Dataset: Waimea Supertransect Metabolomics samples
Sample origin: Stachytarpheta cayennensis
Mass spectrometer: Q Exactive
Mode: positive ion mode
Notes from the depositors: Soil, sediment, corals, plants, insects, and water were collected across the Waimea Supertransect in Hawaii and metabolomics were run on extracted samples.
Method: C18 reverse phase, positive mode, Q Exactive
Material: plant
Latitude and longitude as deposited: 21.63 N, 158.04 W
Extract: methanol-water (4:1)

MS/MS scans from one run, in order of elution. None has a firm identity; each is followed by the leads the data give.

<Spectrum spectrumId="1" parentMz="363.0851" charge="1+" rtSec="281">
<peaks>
<Peak productMz="219.0809" relInt="4" label="C16H11O+"/>
<Peak productMz="247.0753" relInt="11" label="C17H11O2+"/>
<Peak productMz="275.0701" relInt="27" label="C18H11O3+"/>
<Peak productMz="303.0651" relInt="100" label="C19H11O4+"/>
<Peak productMz="331.0598" relInt="18" label="C20H11O5+"/>
<Peak productMz="363.0863" relInt="41" label="C21H15O6+ precursor"/>
</peaks>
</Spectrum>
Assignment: Best ion formula, uncertain: C21H15O6+. (p = 0.81)

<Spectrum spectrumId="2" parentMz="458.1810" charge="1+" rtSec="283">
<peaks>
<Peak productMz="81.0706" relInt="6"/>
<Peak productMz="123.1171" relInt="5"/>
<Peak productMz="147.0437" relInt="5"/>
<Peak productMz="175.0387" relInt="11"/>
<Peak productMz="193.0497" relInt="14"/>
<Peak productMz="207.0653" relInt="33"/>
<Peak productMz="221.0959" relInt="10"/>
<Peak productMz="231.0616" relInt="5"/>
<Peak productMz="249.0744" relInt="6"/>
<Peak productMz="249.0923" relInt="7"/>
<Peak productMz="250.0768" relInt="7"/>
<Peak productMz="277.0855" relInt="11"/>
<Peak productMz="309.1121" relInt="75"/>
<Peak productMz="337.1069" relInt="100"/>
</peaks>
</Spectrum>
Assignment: Low-mass fragments fit 123.1171 C9H15+, 81.0706 C6H9+. Formula: undetermined. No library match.

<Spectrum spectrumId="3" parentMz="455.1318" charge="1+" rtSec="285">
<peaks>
<Peak productMz="197.0213" relInt="20" label="C10H6NaO3+"/>
<Peak productMz="198.0291" relInt="19" label="C10H7NaO3+•"/>
<Peak productMz="199.0366" relInt="16" label="C10H8NaO3+"/>
<Peak productMz="229.0471" relInt="100" label="C11H10NaO4+"/>
<Peak productMz="231.0628" relInt="26" label="C11H12NaO4+"/>
<Peak productMz="271.0580" relInt="6" label="C13H12NaO5+"/>
<Peak productMz="347.0740" relInt="17" label="C15H16NaO8+"/>
<Peak productMz="373.0682" relInt="20"/>
<Peak productMz="377.1003" relInt="8" label="C20H18NaO6+"/>
<Peak productMz="405.0941" relInt="28"/>
<Peak productMz="409.1269" relInt="7" label="C21H22NaO7+"/>
<Peak productMz="423.1047" relInt="18" label="C21H20NaO8+"/>
<Peak productMz="437.1203" relInt="35" label="C22H22NaO8+"/>
<Peak productMz="455.1321" relInt="63" label="C22H24NaO9+ precursor"/>
</peaks>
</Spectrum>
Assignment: Likely formula C22H24O9 ([M+Na]+, ion C22H24NaO9+). (p = 0.84)

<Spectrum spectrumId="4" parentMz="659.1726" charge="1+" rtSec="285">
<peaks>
<Peak productMz="199.0373" relInt="31" label="C10H8NaO3+"/>
<Peak productMz="202.0609" relInt="42" label="C10H11NaO3+•"/>
<Peak productMz="229.0476" relInt="53" label="C11H10NaO4+"/>
<Peak productMz="231.0629" relInt="87" label="C11H12NaO4+"/>
<Peak productMz="233.0420" relInt="35" label="C10H10NaO5+"/>
<Peak productMz="246.0497" relInt="39" label="C11H11NaO5+•"/>
<Peak productMz="247.0584" relInt="56" label="C11H12NaO5+"/>
<Peak productMz="389.1012" relInt="35" label="C21H18NaO6+"/>
<Peak productMz="407.1087" relInt="100"/>
<Peak productMz="435.1048" relInt="33" label="C22H20NaO8+"/>
<Peak productMz="451.1009" relInt="56" label="C22H20NaO9+"/>
<Peak productMz="453.1173" relInt="79"/>
<Peak productMz="615.1826" relInt="50"/>
<Peak productMz="659.1756" relInt="61" label="C33H32NaO13+ precursor"/>
</peaks>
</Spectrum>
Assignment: Likely formula C33H32O13 ([M+Na]+, ion C33H32NaO13+). (p = 0.70)

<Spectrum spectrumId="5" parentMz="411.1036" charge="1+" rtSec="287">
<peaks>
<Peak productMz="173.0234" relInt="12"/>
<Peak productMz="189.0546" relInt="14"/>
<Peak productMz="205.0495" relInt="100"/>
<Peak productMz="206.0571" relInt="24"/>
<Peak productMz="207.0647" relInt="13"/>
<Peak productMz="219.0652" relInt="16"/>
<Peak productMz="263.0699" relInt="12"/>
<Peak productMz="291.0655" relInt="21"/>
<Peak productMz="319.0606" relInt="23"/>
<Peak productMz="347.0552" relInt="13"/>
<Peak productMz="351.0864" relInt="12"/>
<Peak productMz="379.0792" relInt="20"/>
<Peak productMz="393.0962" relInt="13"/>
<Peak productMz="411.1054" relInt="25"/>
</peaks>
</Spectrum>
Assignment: Neutral losses: CH4O to 379.0792. Ranked ion formulas (unconfirmed): C20H20NaO8+ 0.17. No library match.

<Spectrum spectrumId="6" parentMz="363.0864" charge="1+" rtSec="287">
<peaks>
<Peak productMz="90.9771" relInt="15"/>
<Peak productMz="158.9646" relInt="6"/>
<Peak productMz="191.0856" relInt="4" label="C15H11+"/>
<Peak productMz="247.0759" relInt="12" label="C17H11O2+"/>
<Peak productMz="275.0702" relInt="29" label="C18H11O3+"/>
<Peak productMz="303.0651" relInt="100" label="C19H11O4+"/>
<Peak productMz="331.0596" relInt="17" label="C20H11O5+"/>
<Peak productMz="363.0864" relInt="51" label="C21H15O6+ precursor"/>
</peaks>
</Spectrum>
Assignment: Best ion formula, uncertain: C21H15O6+. (p = 0.81)

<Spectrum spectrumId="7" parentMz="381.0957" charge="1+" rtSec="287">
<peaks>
<Peak productMz="177.0549" relInt="16" label="C10H9O3+"/>
<Peak productMz="219.0807" relInt="11" label="C16H11O+"/>
<Peak productMz="247.0757" relInt="21" label="C17H11O2+"/>
<Peak productMz="265.0862" relInt="11" label="C17H13O3+"/>
<Peak productMz="275.0705" relInt="43" label="C18H11O3+"/>
<Peak productMz="293.0806" relInt="13" label="C18H13O4+"/>
<Peak productMz="303.0652" relInt="100" label="C19H11O4+"/>
<Peak productMz="307.0962" relInt="14" label="C19H15O4+"/>
<Peak productMz="321.0760" relInt="17" label="C19H13O5+"/>
<Peak productMz="331.0598" relInt="36" label="C20H11O5+"/>
<Peak productMz="335.0919" relInt="14" label="C20H15O5+"/>
<Peak productMz="353.1011" relInt="11"/>
<Peak productMz="363.0856" relInt="61"/>
<Peak productMz="381.0961" relInt="11" label="C21H17O7+ precursor"/>
</peaks>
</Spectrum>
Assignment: Best ion formula, uncertain: C21H17O7+. (p = 0.66)

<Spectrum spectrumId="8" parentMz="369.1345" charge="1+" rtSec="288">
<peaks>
<Peak productMz="179.0855" relInt="5" label="C14H11+"/>
<Peak productMz="181.1009" relInt="6" label="C14H13+"/>
<Peak productMz="189.0550" relInt="8" label="C11H9O3+"/>
<Peak productMz="191.0703" relInt="9" label="C11H11O3+"/>
<Peak productMz="193.1012" relInt="8" label="C15H13+"/>
<Peak productMz="221.0963" relInt="26" label="C16H13O+"/>
<Peak productMz="231.0807" relInt="5" label="C17H11O+"/>
<Peak productMz="249.0910" relInt="30" label="C17H13O2+"/>
<Peak productMz="259.0748" relInt="5"/>
<Peak productMz="277.0859" relInt="27" label="C18H13O3+"/>
<Peak productMz="281.1171" relInt="7" label="C18H17O3+"/>
<Peak productMz="291.1004" relInt="5"/>
<Peak productMz="309.1120" relInt="100" label="C19H17O4+"/>
<Peak productMz="337.1070" relInt="58" label="C20H17O5+"/>
</peaks>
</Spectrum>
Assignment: Likely formula C21H20O6 ([M+H]+, ion C21H21O6+). (p = 0.76)

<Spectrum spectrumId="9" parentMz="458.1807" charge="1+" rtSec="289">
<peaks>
<Peak productMz="81.0705" relInt="30" label="C6H9+"/>
<Peak productMz="95.0862" relInt="10" label="C7H11+"/>
<Peak productMz="123.1170" relInt="43" label="C9H15+"/>
<Peak productMz="169.1230" relInt="11" label="C10H17O2+"/>
<Peak productMz="199.0367" relInt="39"/>
<Peak productMz="200.0405" relInt="26" label="C4H10NO8+"/>
<Peak productMz="203.0683" relInt="8"/>
<Peak productMz="207.0663" relInt="15" label="C11H11O4+"/>
<Peak productMz="231.0625" relInt="81"/>
<Peak productMz="232.0660" relInt="88"/>
<Peak productMz="249.0770" relInt="100" label="C13H13O5+"/>
<Peak productMz="250.0765" relInt="51"/>
<Peak productMz="309.1118" relInt="24" label="C19H17O4+"/>
<Peak productMz="337.1076" relInt="39" label="C20H17O5+"/>
</peaks>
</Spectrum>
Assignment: Best ion formula, uncertain: C24H28NO8+. A better scan would help confirm this. (p = 0.88)

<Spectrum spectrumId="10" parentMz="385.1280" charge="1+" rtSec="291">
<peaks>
<Peak productMz="147.0440" relInt="16" label="C9H7O2+"/>
<Peak productMz="205.0494" relInt="16" label="C11H9O4+"/>
<Peak productMz="237.0903" relInt="22"/>
<Peak productMz="265.0862" relInt="35" label="C17H13O3+"/>
<Peak productMz="275.0710" relInt="14" label="C18H11O3+"/>
<Peak productMz="293.0805" relInt="26" label="C18H13O4+"/>
<Peak productMz="297.1123" relInt="29" label="C18H17O4+"/>
<Peak productMz="303.0650" relInt="15" label="C19H11O4+"/>
<Peak productMz="307.0957" relInt="49"/>
<Peak productMz="321.0756" relInt="15" label="C19H13O5+"/>
<Peak productMz="325.1067" relInt="48" label="C19H17O5+"/>
<Peak productMz="335.0919" relInt="25" label="C20H15O5+"/>
<Peak productMz="353.1011" relInt="30"/>
<Peak productMz="385.1282" relInt="100" label="C21H21O7+ precursor"/>
</peaks>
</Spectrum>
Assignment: The ion is C21H21O7+. (p = 0.99)

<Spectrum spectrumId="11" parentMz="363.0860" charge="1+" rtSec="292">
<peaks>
<Peak productMz="247.0753" relInt="11" label="C17H11O2+"/>
<Peak productMz="275.0700" relInt="29" label="C18H11O3+"/>
<Peak productMz="303.0649" relInt="100" label="C19H11O4+"/>
<Peak productMz="331.0598" relInt="15" label="C20H11O5+"/>
<Peak productMz="363.0861" relInt="52" label="C21H15O6+ precursor"/>
</peaks>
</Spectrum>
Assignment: Best ion formula, uncertain: C21H15O6+. (p = 0.81)

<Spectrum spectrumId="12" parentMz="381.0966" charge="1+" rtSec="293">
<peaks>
<Peak productMz="191.0853" relInt="5" label="C15H11+"/>
<Peak productMz="219.0806" relInt="7" label="C16H11O+"/>
<Peak productMz="247.0752" relInt="15" label="C17H11O2+"/>
<Peak productMz="275.0700" relInt="35" label="C18H11O3+"/>
<Peak productMz="303.0650" relInt="100" label="C19H11O4+"/>
<Peak productMz="307.0961" relInt="16" label="C19H15O4+"/>
<Peak productMz="321.0762" relInt="5" label="C19H13O5+"/>
<Peak productMz="331.0599" relInt="23" label="C20H11O5+"/>
<Peak productMz="335.0914" relInt="13" label="C20H15O5+"/>
<Peak productMz="353.1016" relInt="8" label="C20H17O6+"/>
<Peak productMz="363.0862" relInt="72" label="C21H15O6+"/>
<Peak productMz="381.0943" relInt="10" label="C21H17O7+ precursor"/>
</peaks>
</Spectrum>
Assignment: Best ion formula, uncertain: C21H17O7+. (p = 0.66)

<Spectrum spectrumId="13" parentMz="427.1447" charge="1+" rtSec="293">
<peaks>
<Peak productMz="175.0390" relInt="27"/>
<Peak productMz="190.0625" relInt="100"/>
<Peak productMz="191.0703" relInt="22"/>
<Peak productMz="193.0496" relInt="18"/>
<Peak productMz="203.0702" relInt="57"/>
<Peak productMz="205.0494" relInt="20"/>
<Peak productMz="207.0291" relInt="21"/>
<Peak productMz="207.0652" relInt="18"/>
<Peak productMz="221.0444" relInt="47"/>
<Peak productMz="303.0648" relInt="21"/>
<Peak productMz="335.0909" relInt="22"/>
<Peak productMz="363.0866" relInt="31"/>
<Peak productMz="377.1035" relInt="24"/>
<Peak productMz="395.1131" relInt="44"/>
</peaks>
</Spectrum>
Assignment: Reads as calcium adduct ion (CaC17H29N3O5S+). (p = 0.66)

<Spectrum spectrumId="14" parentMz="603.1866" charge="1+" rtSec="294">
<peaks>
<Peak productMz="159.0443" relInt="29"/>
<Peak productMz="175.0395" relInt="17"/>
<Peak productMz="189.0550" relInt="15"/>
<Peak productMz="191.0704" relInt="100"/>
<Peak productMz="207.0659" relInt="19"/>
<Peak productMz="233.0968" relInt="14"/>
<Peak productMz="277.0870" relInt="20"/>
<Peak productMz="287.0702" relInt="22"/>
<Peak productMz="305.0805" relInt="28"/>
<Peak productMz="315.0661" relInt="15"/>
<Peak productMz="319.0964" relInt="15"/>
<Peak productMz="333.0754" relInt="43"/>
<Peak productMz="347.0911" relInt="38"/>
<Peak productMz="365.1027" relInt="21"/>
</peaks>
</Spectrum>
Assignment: Ranked ion formulas (unconfirmed): C33H31O11+ 0.74. The first would be C33H30O11 as [M+H]+. If C33H31O11+: main product ions: 365.1027 C21H17O6+, 347.0911 C21H15O5+, 333.0754 C20H13O5+, 319.0964 C20H15O4+, 315.0661 C20H11O4+, 305.0805 C19H13O4+, 287.0702 C19H11O3+, 277.0870 C18H13O3+, 233.0968 C17H13O+, 207.0659 C11H11O4+, 191.0704 C11H11O3+, 189.0550 C11H9O3+, 175.0395 C10H7O3+, 159.0443 C10H7O2+. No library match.

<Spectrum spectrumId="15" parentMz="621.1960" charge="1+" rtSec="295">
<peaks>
<Peak productMz="121.0652" relInt="7" label="C8H9O+"/>
<Peak productMz="149.0598" relInt="47" label="C9H9O2+"/>
<Peak productMz="159.0436" relInt="7" label="C10H7O2+"/>
<Peak productMz="175.0394" relInt="5" label="C10H7O3+"/>
<Peak productMz="177.0547" relInt="100" label="C10H9O3+"/>
<Peak productMz="191.0703" relInt="57" label="C11H11O3+"/>
<Peak productMz="193.0497" relInt="10" label="C10H9O4+"/>
<Peak productMz="207.0658" relInt="10" label="C11H11O4+"/>
<Peak productMz="209.0808" relInt="31" label="C11H13O4+"/>
<Peak productMz="335.0914" relInt="5" label="C20H15O5+"/>
<Peak productMz="337.1063" relInt="4"/>
<Peak productMz="365.1024" relInt="5" label="C21H17O6+"/>
<Peak productMz="449.1363" relInt="5"/>
<Peak productMz="465.1336" relInt="4"/>
</peaks>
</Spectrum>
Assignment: Likely formula C33H32O12 ([M+H]+, ion C33H33O12+). Another ion of the same compound would help confirm this. (p = 0.80)

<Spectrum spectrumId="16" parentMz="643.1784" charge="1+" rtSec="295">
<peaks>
<Peak productMz="199.0366" relInt="26" label="C10H8NaO3+"/>
<Peak productMz="203.0678" relInt="10" label="C10H12NaO3+"/>
<Peak productMz="213.0530" relInt="4" label="C11H10NaO3+"/>
<Peak productMz="229.0472" relInt="34" label="C11H10NaO4+"/>
<Peak productMz="231.0628" relInt="100" label="C11H12NaO4+"/>
<Peak productMz="390.1071" relInt="26" label="C21H19NaO6+•"/>
<Peak productMz="391.1147" relInt="14" label="C21H20NaO6+"/>
<Peak productMz="437.1212" relInt="12" label="C22H22NaO8+"/>
<Peak productMz="599.1890" relInt="10" label="C32H32NaO10+"/>
<Peak productMz="611.1518" relInt="9" label="C32H28NaO11+"/>
</peaks>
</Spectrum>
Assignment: Likely formula C33H32O12 ([M+Na]+, ion C33H32NaO12+). (p = 0.78)

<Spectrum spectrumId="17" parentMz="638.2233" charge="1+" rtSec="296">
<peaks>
<Peak productMz="121.0654" relInt="6" label="C8H9O+"/>
<Peak productMz="149.0598" relInt="43" label="C9H9O2+"/>
<Peak productMz="177.0547" relInt="100" label="C10H9O3+"/>
<Peak productMz="191.0703" relInt="51" label="C11H11O3+"/>
<Peak productMz="207.0644" relInt="5"/>
<Peak productMz="209.0809" relInt="48" label="C11H13O4+"/>
<Peak productMz="365.1026" relInt="14" label="C21H17O6+"/>
<Peak productMz="383.1139" relInt="5" label="C21H19O7+"/>
</peaks>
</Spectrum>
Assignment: Likely formula C33H32O12 ([M+NH4]+, ion C33H36NO12+). (p = 0.90)

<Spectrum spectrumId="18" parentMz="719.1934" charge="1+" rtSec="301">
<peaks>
<Peak productMz="227.0313" relInt="10" label="C11H8NaO4+"/>
<Peak productMz="229.0479" relInt="22" label="C11H10NaO4+"/>
<Peak productMz="231.0265" relInt="100" label="C10H8NaO5+"/>
<Peak productMz="231.0620" relInt="7"/>
<Peak productMz="244.0347" relInt="20" label="C11H9NaO5+•"/>
<Peak productMz="245.0417" relInt="82" label="C11H10NaO5+"/>
<Peak productMz="259.0576" relInt="57" label="C12H12NaO5+"/>
<Peak productMz="276.0611" relInt="14" label="C12H13NaO6+•"/>
<Peak productMz="333.2021" relInt="6"/>
<Peak productMz="435.1074" relInt="12"/>
<Peak productMz="481.1099" relInt="15" label="C23H22NaO10+"/>
<Peak productMz="482.1180" relInt="32" label="C23H23NaO10+•"/>
<Peak productMz="687.1674" relInt="10" label="C34H32NaO14+"/>
<Peak productMz="719.1949" relInt="58" label="C35H36NaO15+ precursor"/>
</peaks>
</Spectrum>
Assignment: Best ion formula, uncertain: C35H36NaO15+. Another ion of the same compound would help confirm this. (p = 0.73)

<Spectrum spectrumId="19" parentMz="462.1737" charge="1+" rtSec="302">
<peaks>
<Peak productMz="147.0440" relInt="8" label="C9H7O2+"/>
<Peak productMz="175.0390" relInt="24" label="C10H7O3+"/>
<Peak productMz="193.0496" relInt="24" label="C10H9O4+"/>
<Peak productMz="207.0652" relInt="100" label="C11H11O4+"/>
</peaks>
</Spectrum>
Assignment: Likely formula C23H24O9 ([M+NH4]+, ion C23H28NO9+). (p = 0.80)

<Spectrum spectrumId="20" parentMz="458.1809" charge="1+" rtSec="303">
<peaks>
<Peak productMz="147.0442" relInt="7" label="C9H7O2+"/>
<Peak productMz="175.0390" relInt="24" label="C10H7O3+"/>
<Peak productMz="193.0497" relInt="22" label="C10H9O4+"/>
<Peak productMz="207.0653" relInt="100" label="C11H11O4+"/>
<Peak productMz="249.0779" relInt="5"/>
<Peak productMz="363.0860" relInt="9" label="C21H15O6+"/>
<Peak productMz="381.0972" relInt="4" label="C21H17O7+"/>
<Peak productMz="395.1131" relInt="6" label="C22H19O7+"/>
</peaks>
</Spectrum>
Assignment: Likely formula C24H24O8 ([M+NH4]+, ion C24H28NO8+). A better scan would help confirm this. (p = 0.83)

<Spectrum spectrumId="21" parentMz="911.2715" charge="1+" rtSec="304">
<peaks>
<Peak productMz="217.0837" relInt="5" label="C11H14NaO3+"/>
<Peak productMz="229.0476" relInt="22" label="C11H10NaO4+"/>
<Peak productMz="260.0659" relInt="18" label="C12H13NaO5+•"/>
<Peak productMz="261.0731" relInt="21" label="C12H14NaO5+"/>
<Peak productMz="423.1403" relInt="5" label="C31H19O2+"/>
<Peak productMz="467.1315" relInt="100" label="C23H24NaO9+"/>
</peaks>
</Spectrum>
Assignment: Best ion formula, uncertain: C46H48NaO18+. A better scan would help confirm this. (p = 0.74)

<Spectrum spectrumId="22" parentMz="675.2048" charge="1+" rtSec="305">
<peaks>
<Peak productMz="200.0450" relInt="6"/>
<Peak productMz="203.0672" relInt="10"/>
<Peak productMz="229.0470" relInt="4" label="C11H10NaO4+"/>
<Peak productMz="231.0630" relInt="8" label="C11H12NaO4+"/>
<Peak productMz="259.0576" relInt="100" label="C12H12NaO5+"/>
<Peak productMz="260.0649" relInt="15"/>
<Peak productMz="261.0730" relInt="24" label="C12H14NaO5+"/>
<Peak productMz="379.1513" relInt="7" label="C21H24NaO5+"/>
<Peak productMz="391.1164" relInt="8" label="C21H20NaO6+"/>
<Peak productMz="423.1415" relInt="38" label="C22H24NaO7+"/>
<Peak productMz="435.1046" relInt="6" label="C22H20NaO8+"/>
<Peak productMz="467.1317" relInt="77" label="C23H24NaO9+"/>
<Peak productMz="469.1482" relInt="7" label="C23H26NaO9+"/>
<Peak productMz="675.2065" relInt="29" label="C34H36NaO13+ precursor"/>
</peaks>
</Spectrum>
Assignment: Likely formula C34H36O13 ([M+Na]+, ion C34H36NaO13+). (p = 0.88)

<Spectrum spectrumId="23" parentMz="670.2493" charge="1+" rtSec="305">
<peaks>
<Peak productMz="149.0598" relInt="26" label="C9H9O2+"/>
<Peak productMz="175.0389" relInt="5" label="C10H7O3+"/>
<Peak productMz="177.0546" relInt="100" label="C10H9O3+"/>
<Peak productMz="191.0703" relInt="57" label="C11H11O3+"/>
<Peak productMz="193.0496" relInt="6" label="C10H9O4+"/>
<Peak productMz="207.0652" relInt="37" label="C11H11O4+"/>
<Peak productMz="209.0809" relInt="57" label="C11H13O4+"/>
<Peak productMz="221.0807" relInt="6" label="C12H13O4+"/>
<Peak productMz="365.1019" relInt="4" label="C21H17O6+"/>
</peaks>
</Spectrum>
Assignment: Likely formula C34H36O13 ([M+NH4]+, ion C34H40NO13+). (p = 0.88)

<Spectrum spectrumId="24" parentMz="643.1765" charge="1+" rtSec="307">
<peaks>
<Peak productMz="199.0364" relInt="28" label="C10H8NaO3+"/>
<Peak productMz="203.0677" relInt="9" label="C10H12NaO3+"/>
<Peak productMz="229.0471" relInt="34" label="C11H10NaO4+"/>
<Peak productMz="231.0628" relInt="100" label="C11H12NaO4+"/>
<Peak productMz="390.1082" relInt="7"/>
<Peak productMz="391.1156" relInt="5" label="C21H20NaO6+"/>
<Peak productMz="437.1191" relInt="7" label="C31H17O3+"/>
<Peak productMz="599.1827" relInt="7"/>
</peaks>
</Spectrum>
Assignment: Likely formula C33H32O12 ([M+Na]+, ion C33H32NaO12+). (p = 0.80)

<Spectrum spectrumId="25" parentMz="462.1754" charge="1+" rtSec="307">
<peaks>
<Peak productMz="147.0441" relInt="11" label="C9H7O2+"/>
<Peak productMz="175.0390" relInt="31" label="C10H7O3+"/>
<Peak productMz="193.0496" relInt="23" label="C10H9O4+"/>
<Peak productMz="207.0652" relInt="100" label="C11H11O4+"/>
</peaks>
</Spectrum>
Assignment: Likely formula C23H24O9 ([M+NH4]+, ion C23H28NO9+). (p = 0.80)

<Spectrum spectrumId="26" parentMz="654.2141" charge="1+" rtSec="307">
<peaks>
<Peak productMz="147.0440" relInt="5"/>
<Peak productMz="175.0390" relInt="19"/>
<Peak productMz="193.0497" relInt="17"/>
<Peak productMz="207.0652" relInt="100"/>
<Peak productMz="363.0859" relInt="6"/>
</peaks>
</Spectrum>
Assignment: Ranked ion formulas (unconfirmed): C31H37NNaO13+ 0.17. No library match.

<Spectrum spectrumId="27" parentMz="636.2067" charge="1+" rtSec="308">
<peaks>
<Peak productMz="147.0439" relInt="11" label="C9H7O2+"/>
<Peak productMz="175.0390" relInt="31" label="C10H7O3+"/>
<Peak productMz="191.0701" relInt="5" label="C11H11O3+"/>
<Peak productMz="193.0496" relInt="31" label="C10H9O4+"/>
<Peak productMz="207.0652" relInt="100" label="C11H11O4+"/>
<Peak productMz="307.0963" relInt="23" label="C19H15O4+"/>
<Peak productMz="309.1119" relInt="31" label="C19H17O4+"/>
<Peak productMz="335.0912" relInt="27" label="C20H15O5+"/>
<Peak productMz="337.1069" relInt="18" label="C20H17O5+"/>
<Peak productMz="355.1180" relInt="4" label="C20H19O6+"/>
<Peak productMz="363.0864" relInt="8" label="C21H15O6+"/>
<Peak productMz="367.1174" relInt="9" label="C21H19O6+"/>
<Peak productMz="395.1126" relInt="16" label="C22H19O7+"/>
</peaks>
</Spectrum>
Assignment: Best ion formula, uncertain: C33H34NO12+. (p = 0.78)

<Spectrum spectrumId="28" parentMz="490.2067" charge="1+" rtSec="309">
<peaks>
<Peak productMz="147.0440" relInt="8" label="C9H7O2+"/>
<Peak productMz="175.0390" relInt="26" label="C10H7O3+"/>
<Peak productMz="193.0496" relInt="24" label="C10H9O4+"/>
<Peak productMz="207.0652" relInt="100" label="C11H11O4+"/>
</peaks>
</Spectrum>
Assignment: Best ion formula, uncertain: C25H32NO9+. (p = 0.51)

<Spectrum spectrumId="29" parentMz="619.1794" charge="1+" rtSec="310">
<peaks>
<Peak productMz="147.0437" relInt="16" label="C9H7O2+"/>
<Peak productMz="175.0390" relInt="40" label="C10H7O3+"/>
<Peak productMz="191.0701" relInt="18" label="C11H11O3+"/>
<Peak productMz="193.0494" relInt="37" label="C10H9O4+"/>
<Peak productMz="205.0500" relInt="10" label="C11H9O4+"/>
<Peak productMz="207.0650" relInt="100" label="C11H11O4+"/>
<Peak productMz="303.0653" relInt="14" label="C19H11O4+"/>
<Peak productMz="307.0965" relInt="9" label="C19H15O4+"/>
<Peak productMz="309.1122" relInt="11" label="C19H17O4+"/>
<Peak productMz="335.0917" relInt="24" label="C20H15O5+"/>
<Peak productMz="337.1077" relInt="10" label="C20H17O5+"/>
<Peak productMz="363.0863" relInt="26" label="C21H15O6+"/>
<Peak productMz="381.0955" relInt="15"/>
<Peak productMz="395.1137" relInt="10" label="C22H19O7+"/>
</peaks>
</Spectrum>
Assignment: Best ion formula, uncertain: C33H31O12+. (p = 0.75)
